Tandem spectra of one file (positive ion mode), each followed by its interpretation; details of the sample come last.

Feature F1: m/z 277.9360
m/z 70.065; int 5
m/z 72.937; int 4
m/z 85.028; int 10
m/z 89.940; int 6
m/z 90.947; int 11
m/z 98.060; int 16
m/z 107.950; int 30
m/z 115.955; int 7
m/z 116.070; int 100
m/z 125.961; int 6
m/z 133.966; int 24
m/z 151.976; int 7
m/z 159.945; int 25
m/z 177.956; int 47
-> Reads as inorganic or metal-containing ion. (p = 0.80). It comes off at 0.9 min.

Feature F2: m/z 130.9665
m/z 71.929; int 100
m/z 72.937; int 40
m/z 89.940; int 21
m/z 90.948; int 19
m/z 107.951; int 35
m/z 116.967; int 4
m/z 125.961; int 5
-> Reads as inorganic or metal-containing ion. (p = 0.80). It comes off at 0.6 min.

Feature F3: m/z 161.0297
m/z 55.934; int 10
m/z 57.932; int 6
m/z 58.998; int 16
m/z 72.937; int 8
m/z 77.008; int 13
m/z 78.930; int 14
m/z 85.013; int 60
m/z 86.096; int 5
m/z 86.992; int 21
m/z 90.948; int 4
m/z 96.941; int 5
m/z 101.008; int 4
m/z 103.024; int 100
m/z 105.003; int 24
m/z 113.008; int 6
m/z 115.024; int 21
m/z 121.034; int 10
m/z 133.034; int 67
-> Reads as magnesium adduct ion (MgC4H9O5+). (p = 0.63). It comes off at 0.7 min.

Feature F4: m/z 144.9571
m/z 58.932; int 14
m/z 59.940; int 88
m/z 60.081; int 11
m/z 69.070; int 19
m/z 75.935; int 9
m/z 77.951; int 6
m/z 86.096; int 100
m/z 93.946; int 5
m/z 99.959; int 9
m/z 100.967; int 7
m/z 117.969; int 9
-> Reads as inorganic or metal-containing ion. (p = 0.80). It comes off at 0.7 min.

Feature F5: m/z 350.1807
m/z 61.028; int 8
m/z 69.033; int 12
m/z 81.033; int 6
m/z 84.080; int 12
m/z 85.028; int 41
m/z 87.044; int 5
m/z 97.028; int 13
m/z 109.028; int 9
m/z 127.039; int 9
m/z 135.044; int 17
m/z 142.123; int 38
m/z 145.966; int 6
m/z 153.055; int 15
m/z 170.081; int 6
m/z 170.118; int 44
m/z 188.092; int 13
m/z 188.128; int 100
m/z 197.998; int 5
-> Neutral losses: C6H10O5 to 188.128, C6H12O6 to 170.118. C15H28NO8+; most likely C15H27NO8 as [M+H]+. No structure assigned. (p = 0.74). It comes off at 1.0 min.

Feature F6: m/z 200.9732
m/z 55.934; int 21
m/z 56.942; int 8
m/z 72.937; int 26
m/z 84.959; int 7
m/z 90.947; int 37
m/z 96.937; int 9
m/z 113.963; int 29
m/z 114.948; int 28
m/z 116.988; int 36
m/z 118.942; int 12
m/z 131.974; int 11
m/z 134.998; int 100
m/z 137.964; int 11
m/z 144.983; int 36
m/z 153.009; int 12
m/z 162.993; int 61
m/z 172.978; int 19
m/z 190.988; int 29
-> Neutral losses: CO to 172.978. Ion formula probably C11H2ClO2+. Much of the strong signal is not assigned to this ion. It comes off at 0.7 min.

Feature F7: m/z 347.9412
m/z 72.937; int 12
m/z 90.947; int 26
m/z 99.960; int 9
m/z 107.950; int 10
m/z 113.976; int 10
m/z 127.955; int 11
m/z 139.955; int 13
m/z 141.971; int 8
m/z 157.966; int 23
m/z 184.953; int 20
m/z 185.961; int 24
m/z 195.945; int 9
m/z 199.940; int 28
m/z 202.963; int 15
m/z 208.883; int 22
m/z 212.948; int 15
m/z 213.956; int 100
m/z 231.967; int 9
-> Reads as inorganic or metal-containing ion. (p = 0.80). It comes off at 1.0 min.

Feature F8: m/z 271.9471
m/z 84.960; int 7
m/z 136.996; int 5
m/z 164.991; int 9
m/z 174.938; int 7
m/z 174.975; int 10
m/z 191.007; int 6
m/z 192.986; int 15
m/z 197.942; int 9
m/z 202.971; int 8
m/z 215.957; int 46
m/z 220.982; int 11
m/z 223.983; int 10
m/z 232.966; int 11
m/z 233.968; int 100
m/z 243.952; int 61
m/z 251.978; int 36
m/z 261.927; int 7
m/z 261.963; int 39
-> Reads as inorganic or metal-containing ion. (p = 0.80). It comes off at 0.7 min.

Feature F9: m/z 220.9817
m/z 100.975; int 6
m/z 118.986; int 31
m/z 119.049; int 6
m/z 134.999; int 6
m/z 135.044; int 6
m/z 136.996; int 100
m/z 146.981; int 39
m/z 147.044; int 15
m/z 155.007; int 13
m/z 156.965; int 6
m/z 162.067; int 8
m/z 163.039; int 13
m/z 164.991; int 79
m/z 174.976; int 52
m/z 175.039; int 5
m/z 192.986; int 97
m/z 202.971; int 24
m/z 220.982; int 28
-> Neutral losses: H2O to 202.971, CO to 192.986, CH2O2 to 174.976, C2H2O3 to 146.981. Tentative formulas, best first: C4H7NaO7P+ (56% of fragment height). It comes off at 0.7 min.

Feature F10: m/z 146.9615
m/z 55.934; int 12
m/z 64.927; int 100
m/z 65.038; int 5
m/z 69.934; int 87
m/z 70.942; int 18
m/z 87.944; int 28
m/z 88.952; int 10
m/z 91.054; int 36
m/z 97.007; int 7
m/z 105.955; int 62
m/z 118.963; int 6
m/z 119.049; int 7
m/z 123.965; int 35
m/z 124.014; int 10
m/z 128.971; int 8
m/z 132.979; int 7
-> Reads as inorganic or metal-containing ion. (p = 0.80). It comes off at 0.6 min.

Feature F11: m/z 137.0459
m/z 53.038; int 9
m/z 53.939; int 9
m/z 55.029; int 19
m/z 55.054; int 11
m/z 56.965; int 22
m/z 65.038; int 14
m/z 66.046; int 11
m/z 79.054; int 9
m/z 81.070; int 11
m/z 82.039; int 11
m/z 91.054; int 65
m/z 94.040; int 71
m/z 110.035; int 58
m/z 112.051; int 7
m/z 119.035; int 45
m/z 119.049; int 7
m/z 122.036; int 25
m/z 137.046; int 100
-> Neutral losses: H2O to 119.035, HCN to 110.035, HNCO to 94.040. Likely Hypoxanthine, Oc1ncnc2nc[nH]c12 (C5H4N4O, [M+H]+). Class: Imidazopyrimidines. (p = 0.85). It comes off at 1.0 min.
Possible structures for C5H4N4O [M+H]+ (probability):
Hypoxanthine, Oc1ncnc2nc[nH]c12 (85%)
not listed (15%)

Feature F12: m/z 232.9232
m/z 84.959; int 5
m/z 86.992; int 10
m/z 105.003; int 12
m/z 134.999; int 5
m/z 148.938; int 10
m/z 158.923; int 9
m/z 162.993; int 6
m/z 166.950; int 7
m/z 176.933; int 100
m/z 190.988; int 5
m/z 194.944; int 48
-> Reads as inorganic or metal-containing ion. (p = 0.80). It comes off at 0.7 min.

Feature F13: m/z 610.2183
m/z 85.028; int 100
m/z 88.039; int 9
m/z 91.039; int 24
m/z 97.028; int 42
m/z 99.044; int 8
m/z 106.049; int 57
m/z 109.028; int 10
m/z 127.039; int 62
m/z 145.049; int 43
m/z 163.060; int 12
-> Low-mass fragments fit 145.049 C6H9O4+, 127.039 C6H7O3+, 106.049 C3H8NO3+, 97.028 C5H5O2+, 85.028 C4H5O2+. Tentative formulas, best first: C34H32N3O8+ (100% of fragment height). It comes off at 0.8 min.

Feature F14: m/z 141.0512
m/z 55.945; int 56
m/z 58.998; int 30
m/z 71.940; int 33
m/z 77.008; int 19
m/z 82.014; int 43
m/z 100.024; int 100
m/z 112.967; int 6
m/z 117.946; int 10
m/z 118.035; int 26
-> Reads as magnesium adduct ion (MgC4H9N2O2+). (p = 0.66). It comes off at 0.7 min.

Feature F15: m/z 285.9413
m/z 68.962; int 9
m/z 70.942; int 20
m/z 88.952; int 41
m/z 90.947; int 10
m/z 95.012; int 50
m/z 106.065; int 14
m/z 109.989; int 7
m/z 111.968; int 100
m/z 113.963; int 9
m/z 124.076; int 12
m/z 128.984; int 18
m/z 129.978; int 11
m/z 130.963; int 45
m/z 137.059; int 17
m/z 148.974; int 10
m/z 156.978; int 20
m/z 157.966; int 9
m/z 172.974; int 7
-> Reads as inorganic or metal-containing ion. (p = 0.65). It comes off at 1.0 min.

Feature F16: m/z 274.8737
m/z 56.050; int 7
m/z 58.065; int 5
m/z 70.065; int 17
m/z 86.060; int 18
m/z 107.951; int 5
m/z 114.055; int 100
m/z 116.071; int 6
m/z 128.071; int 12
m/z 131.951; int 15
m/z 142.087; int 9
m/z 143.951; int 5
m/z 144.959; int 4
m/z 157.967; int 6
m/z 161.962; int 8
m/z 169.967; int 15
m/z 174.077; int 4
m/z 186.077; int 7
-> Low-mass fragments fit 70.065 C4H8N+, 58.065 C3H8N+, 56.050 C3H6N+. Possible markers: 70.065 (proline immonium). It comes off at 0.8 min.

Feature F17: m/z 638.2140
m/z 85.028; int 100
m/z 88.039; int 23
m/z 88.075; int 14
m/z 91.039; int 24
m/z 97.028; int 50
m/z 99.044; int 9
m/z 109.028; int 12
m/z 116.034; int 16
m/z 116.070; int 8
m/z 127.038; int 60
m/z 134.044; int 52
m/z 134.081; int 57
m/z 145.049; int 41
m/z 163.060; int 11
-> Ion formula probably C22H40NO20+. (p = 0.58). It comes off at 0.8 min.

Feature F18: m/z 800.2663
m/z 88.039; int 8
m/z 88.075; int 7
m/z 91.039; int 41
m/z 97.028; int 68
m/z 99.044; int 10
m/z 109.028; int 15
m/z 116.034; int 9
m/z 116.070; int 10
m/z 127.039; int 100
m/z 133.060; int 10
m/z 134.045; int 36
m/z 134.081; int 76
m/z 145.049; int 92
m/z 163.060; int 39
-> Low-mass fragments fit 145.049 C6H9O4+, 134.081 C5H12NO3+, 127.039 C6H7O3+, 97.028 C5H5O2+, 91.039 C3H7O3+. It comes off at 0.8 min.

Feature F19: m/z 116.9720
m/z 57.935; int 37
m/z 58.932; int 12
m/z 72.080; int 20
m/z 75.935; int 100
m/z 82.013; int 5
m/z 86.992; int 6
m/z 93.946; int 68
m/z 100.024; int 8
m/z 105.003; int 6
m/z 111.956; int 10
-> Reads as inorganic or metal-containing ion. (p = 0.80). It comes off at 0.7 min.

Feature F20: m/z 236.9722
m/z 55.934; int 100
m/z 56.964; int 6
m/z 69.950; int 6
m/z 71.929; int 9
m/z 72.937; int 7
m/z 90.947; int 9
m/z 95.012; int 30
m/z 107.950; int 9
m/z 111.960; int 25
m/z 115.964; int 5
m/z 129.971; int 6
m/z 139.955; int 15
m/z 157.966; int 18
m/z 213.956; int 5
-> Reads as inorganic or metal-containing ion. (p = 0.80). It comes off at 1.0 min.

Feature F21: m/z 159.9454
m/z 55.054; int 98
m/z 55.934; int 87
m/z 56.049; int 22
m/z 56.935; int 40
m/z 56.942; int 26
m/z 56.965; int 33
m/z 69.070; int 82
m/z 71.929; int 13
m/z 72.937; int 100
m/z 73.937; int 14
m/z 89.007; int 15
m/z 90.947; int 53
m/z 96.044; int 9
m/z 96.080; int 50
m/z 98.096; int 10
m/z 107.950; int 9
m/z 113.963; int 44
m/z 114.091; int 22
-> Reads as iron adduct ion (FeC3H4O4+). (p = 0.97). It comes off at 0.9 min.

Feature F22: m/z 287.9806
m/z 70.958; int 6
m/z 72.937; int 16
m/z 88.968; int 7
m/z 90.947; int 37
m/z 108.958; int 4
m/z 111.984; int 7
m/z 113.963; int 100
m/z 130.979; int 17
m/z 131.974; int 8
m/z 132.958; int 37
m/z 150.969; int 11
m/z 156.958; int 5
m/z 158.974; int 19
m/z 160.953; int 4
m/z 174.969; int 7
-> Reads as inorganic or metal-containing ion. (p = 0.80). It comes off at 1.0 min.

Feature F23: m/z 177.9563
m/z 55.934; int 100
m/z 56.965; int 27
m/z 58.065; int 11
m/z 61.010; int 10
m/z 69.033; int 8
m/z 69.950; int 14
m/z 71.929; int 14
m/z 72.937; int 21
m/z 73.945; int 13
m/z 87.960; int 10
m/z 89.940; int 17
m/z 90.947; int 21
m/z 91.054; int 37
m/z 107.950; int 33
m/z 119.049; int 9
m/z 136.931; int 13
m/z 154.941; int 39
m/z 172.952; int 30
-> Reads as inorganic or metal-containing ion. (p = 0.80). It comes off at 0.9 min.

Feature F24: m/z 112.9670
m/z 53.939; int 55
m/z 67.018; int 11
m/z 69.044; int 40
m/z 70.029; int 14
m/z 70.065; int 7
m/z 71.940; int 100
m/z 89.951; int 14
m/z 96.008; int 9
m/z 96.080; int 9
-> No confident match or formula. It comes off at 0.7 min.

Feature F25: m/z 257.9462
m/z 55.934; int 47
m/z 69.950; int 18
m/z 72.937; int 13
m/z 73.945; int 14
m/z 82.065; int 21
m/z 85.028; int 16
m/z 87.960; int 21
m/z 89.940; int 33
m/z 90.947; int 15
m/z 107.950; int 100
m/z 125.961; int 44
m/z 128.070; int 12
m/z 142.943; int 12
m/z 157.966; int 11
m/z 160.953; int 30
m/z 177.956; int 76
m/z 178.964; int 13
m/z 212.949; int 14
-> Reads as inorganic or metal-containing ion. (p = 0.80). It comes off at 1.0 min.

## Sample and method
Source: Piper nigrum
Preparation in this study: Plant extracts analysed by untargeted LC-MS/MS on an Orbitrap ID-X; injection volume 1 uL for samples, 10 uL for blanks.
Sample metadata: method: Orbitrap ID-X, LC-MS/MS
Title: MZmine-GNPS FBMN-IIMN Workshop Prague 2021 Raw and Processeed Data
